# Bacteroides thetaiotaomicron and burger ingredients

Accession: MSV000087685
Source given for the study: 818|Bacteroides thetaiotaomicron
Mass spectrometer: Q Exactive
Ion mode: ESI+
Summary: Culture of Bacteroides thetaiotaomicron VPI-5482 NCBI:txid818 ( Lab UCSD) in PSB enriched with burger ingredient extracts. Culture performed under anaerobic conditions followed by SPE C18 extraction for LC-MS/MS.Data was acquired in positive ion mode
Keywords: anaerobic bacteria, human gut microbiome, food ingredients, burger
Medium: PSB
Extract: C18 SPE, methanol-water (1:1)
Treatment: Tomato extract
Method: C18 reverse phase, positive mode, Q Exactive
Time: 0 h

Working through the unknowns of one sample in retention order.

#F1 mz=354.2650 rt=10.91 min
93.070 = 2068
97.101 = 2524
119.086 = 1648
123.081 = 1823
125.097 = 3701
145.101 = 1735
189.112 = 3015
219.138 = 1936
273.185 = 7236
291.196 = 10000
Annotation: Ion C20H36NO4+, likely [M+NH4]+ of C20H32O4; structure open.
Peak formulas, by exact mass: m/z 93.070 C7H9+; m/z 97.101 C7H13+; m/z 119.086 C9H11+; m/z 123.081 C8H11O+; m/z 125.097 C8H13O+; m/z 145.101 C11H13+; m/z 189.112 C9H17O4+; m/z 273.185 C18H25O2+ (loss of C2H11NO2); m/z 291.196 C18H27O3+ (loss of C2H9NO)

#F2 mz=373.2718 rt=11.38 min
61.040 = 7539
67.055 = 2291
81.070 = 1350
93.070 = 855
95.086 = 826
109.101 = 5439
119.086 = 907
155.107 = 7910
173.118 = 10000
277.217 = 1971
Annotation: Ion formula probably C19H37N2O5+. This scan alone may not settle the call.
Peak formulas, by exact mass: m/z 67.055 C5H7+; m/z 81.070 C6H9+; m/z 93.070 C7H9+; m/z 95.086 C7H11+; m/z 109.101 C8H13+; m/z 119.086 C9H11+; m/z 155.107 C9H15O2+; m/z 173.118 C9H17O3+; m/z 277.217 C18H29O2+ (loss of CH8N2O3)

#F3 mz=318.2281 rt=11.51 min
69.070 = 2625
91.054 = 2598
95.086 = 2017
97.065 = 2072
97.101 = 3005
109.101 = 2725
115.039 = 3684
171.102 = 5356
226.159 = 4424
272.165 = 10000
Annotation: Fragments with one fitting formula: 171.102 C9H15O3+, 115.039 C5H7O3+, 109.101 C8H13+, 97.101 C7H13+, 97.065 C6H9O+, 95.086 C7H11+, 91.054 C7H7+, 69.070 C5H9+. Possible markers: 91.054 (benzyl or tropylium). No formula scored well. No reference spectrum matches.

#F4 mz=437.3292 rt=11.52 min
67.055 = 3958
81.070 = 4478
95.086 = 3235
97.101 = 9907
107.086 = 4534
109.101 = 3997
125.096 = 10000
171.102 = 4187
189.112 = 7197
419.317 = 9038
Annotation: Fragments with one fitting formula: 171.102 C9H15O3+, 125.096 C8H13O+, 109.101 C8H13+, 107.086 C8H11+, 97.101 C7H13+, 95.086 C7H11+, 81.070 C6H9+, 67.055 C5H7+. No formula scored well. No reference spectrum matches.

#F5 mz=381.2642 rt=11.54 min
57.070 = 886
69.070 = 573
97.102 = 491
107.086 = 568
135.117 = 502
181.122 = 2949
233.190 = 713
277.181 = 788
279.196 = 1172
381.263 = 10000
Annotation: Ion formula probably C22H37O5+.
Peak formulas, by exact mass: m/z 57.070 C4H9+; m/z 69.070 C5H9+; m/z 97.102 C7H13+; m/z 107.086 C8H11+; m/z 135.117 C10H15+; m/z 181.122 C11H17O2+; m/z 233.190 C16H25O+; m/z 277.181 C17H25O3+; m/z 279.196 C17H27O3+; m/z 381.263 C22H37O5+ precursor

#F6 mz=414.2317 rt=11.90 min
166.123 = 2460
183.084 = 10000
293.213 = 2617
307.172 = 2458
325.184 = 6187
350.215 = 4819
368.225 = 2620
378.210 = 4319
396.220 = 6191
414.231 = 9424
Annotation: Ion C21H36NO5S+, likely [M+H]+ of C21H35NO5S; structure open.
Peak formulas, by exact mass: m/z 166.123 C10H16NO+; m/z 183.084 C10H15OS+; m/z 307.172 C18H27O2S+; m/z 325.184 C18H29O3S+ (loss of C3H7NO2); m/z 350.215 C20H32NO2S+ (loss of CH2O2 + H2O); m/z 368.225 C20H34NO3S+ (loss of CH2O2); m/z 378.210 C21H32NO3S+ (loss of 2 H2O); m/z 396.220 C21H34NO4S+ (loss of H2O); m/z 414.231 C21H36NO5S+ precursor

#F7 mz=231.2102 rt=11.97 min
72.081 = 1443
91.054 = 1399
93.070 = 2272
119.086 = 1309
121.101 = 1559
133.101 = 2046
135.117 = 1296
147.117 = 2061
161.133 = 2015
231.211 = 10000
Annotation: Fragments with one fitting formula: 161.133 C12H17+, 147.117 C11H15+, 135.117 C10H15+, 133.101 C10H13+, 121.101 C9H13+, 119.086 C9H11+, 93.070 C7H9+, 91.054 C7H7+. Possible markers: 91.054 (benzyl or tropylium). No formula scored well. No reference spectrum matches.

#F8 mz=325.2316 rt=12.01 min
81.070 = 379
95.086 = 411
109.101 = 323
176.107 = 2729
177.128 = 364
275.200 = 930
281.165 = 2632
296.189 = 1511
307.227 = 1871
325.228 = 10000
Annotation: Fragments with one fitting formula: 109.101 C8H13+, 95.086 C7H11+, 81.070 C6H9+. No formula scored well. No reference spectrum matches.

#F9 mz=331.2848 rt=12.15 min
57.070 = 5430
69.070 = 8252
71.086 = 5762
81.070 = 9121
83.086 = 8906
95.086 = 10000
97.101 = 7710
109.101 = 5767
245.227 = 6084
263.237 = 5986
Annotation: Tentatively methyl 10,18-dihydroxyoctadecanoate, COC(=O)CCCCCCCCC(O)CCCCCCCCO or a related isomer (C19H38O4, [M+H]+). Class: Fatty Acyls.
Candidates for C19H38O4 [M+H]+, with the chance of each: 18% methyl 9,18-dihydroxyoctadecanoate, COC(=O)CCCCCCCC(O)CCCCCCCCCO; 16% methyl 10,18-dihydroxyoctadecanoate, COC(=O)CCCCCCCCC(O)CCCCCCCCO; 4% methyl 9,10-dihydroxyoctadecanoate, CCCCCCCCC(O)C(O)CCCCCCCC(=O)OC; 62% other
Peak formulas, by exact mass: m/z 57.070 C4H9+; m/z 69.070 C5H9+; m/z 71.086 C5H11+; m/z 81.070 C6H9+; m/z 83.086 C6H11+; m/z 95.086 C7H11+; m/z 97.101 C7H13+; m/z 109.101 C8H13+; m/z 245.227 C18H29+ (loss of CH10O4); m/z 263.237 C18H31O+ (loss of CH8O3)

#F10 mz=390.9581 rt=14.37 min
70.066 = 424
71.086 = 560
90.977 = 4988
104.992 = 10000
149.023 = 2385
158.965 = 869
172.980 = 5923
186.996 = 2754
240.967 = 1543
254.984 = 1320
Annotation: Likely inorganic or metal-containing ion.
